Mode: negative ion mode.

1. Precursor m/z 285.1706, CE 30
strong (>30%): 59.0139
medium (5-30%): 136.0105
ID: Composition C15H25O5-; not identified further. A better scan would help confirm this. Confidence 0.92. The spectrum may be mixed. RT = 91 s.
Fragment ions: 59.0139 C2H3O2-

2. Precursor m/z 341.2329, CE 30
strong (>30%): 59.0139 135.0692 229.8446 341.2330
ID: Best ion formula, uncertain: C19H33O5-. The spectrum may be mixed. RT = 91 s

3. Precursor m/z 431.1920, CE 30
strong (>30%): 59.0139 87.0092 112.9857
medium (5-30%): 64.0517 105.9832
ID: Best ion formula, uncertain: C20H31O10-. Confidence 0.85. The spectrum may be mixed. RT = 91 s.
Fragment ions: 59.0139 C2H3O2-; 87.0092 C3H3O3-

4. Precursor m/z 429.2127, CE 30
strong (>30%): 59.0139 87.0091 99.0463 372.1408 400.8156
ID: Best ion formula, uncertain: C21H33O9-. A better scan would help confirm this. Confidence 0.71. The spectrum may be mixed. RT = 91 s.
Fragment ions: 59.0139 C2H3O2-; 87.0091 C3H3O3-

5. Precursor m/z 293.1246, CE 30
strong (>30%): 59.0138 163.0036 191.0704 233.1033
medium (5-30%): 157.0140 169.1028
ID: Best ion formula, uncertain: C12H21O8-. This ion alone may not settle the call. Confidence 0.65. The spectrum may be mixed. RT = 91 s.
Fragment ions: 59.0138 C2H3O2-; 157.0140 C6H5O5-; 191.0704 C11H11O3-; 233.1033 C10H17O6- loss of C2H4O2

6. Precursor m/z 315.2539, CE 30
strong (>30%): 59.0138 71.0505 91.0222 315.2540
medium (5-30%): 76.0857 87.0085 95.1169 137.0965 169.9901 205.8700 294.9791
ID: Best ion formula, uncertain: C18H35O4-. Confidence 0.81. The spectrum may be mixed. RT = 91 s.
Fragment ions: 59.0138 C2H3O2-; 71.0505 C4H7O-; 87.0085 C3H3O3-; 137.0965 C9H13O-; 315.2540 precursor

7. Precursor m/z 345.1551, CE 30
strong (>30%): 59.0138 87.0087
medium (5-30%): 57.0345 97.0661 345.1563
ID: Best ion formula, uncertain: C16H25O8-. Confidence 0.81. RT = 92 s.
Fragment ions: 57.0345 C3H5O-; 59.0138 C2H3O2-; 87.0087 C3H3O3-; 97.0661 C6H9O-; 345.1563 precursor

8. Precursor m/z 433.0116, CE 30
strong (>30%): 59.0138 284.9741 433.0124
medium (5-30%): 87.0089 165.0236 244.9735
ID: Formula: undetermined. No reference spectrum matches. The spectrum may be mixed. RT = 92 s

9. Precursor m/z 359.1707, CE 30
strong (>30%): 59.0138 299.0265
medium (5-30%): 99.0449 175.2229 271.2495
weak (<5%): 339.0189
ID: Best ion formula, uncertain: C17H27O8-. A better scan would help confirm this. Confidence 0.89. The spectrum may be mixed. RT = 92 s.
Fragment ions: 59.0138 C2H3O2-; 99.0449 C5H7O2-

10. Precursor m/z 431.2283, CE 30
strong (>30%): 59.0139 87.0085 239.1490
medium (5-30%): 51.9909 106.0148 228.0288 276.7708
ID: Composition C21H35O9-; not identified further. A better scan would help confirm this. Confidence 0.96. The spectrum may be mixed. RT = 92 s.
Fragment ions: 59.0139 C2H3O2-; 87.0085 C3H3O3-; 239.1490 C10H23O6-

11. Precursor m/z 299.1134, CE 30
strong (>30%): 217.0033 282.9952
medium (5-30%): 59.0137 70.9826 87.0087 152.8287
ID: Best ion formula, uncertain: C14H19O7-. This ion alone may not settle the call. The spectrum may be mixed. RT = 92 s

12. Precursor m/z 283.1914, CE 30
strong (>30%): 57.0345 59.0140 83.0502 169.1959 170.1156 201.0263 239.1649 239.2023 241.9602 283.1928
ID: Best ion formula, uncertain: C16H27O4-. Confidence 0.61. The spectrum may be mixed. RT = 92 s.
Fragment ions: 57.0345 C3H5O-; 59.0140 C2H3O2-; 83.0502 C5H7O-; 169.1959 C12H25-; 239.1649 C14H23O3- loss of C2H4O; 239.2023 C15H27O2- loss of CO2; 283.1928 precursor

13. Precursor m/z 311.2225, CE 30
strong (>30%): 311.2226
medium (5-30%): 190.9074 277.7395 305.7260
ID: Best ion formula, uncertain: C18H31O4-. A better scan would help confirm this. The spectrum may be mixed. RT = 93 s

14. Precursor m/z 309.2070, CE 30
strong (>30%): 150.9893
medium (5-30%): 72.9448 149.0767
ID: Best ion formula, uncertain: C18H29O4-. A better scan would help confirm this. Some main peaks are unassigned, so the spectrum may be mixed. The spectrum may be mixed. RT = 93 s

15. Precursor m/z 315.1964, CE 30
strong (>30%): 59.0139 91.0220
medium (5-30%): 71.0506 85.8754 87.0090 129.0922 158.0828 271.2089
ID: Best ion formula, uncertain: C20H27O3-. Confidence 0.62. The spectrum may be mixed. RT = 93 s.
Structure candidates for C20H28O3 [M-H]-, most likely first: Euniolide, C=C1C(=O)OC2CC(C)=CCCC(C)=CCCC3(C)OC3CC12, p=0.06; CC1=CCCC2(C)OC2CCC(C)=CC2OC(=O)C(C)=C2CC1, p=0.04; not listed, p=0.90
Fragment ions: 59.0139 C2H3O2-; 71.0506 C4H7O-; 87.0090 C3H3O3-; 129.0922 C7H13O2-

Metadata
MS platform: Thermo Orbitrap ID-X Tribrid
Run type: pooled QC
Method: negative mode lipidomics, C18
Sample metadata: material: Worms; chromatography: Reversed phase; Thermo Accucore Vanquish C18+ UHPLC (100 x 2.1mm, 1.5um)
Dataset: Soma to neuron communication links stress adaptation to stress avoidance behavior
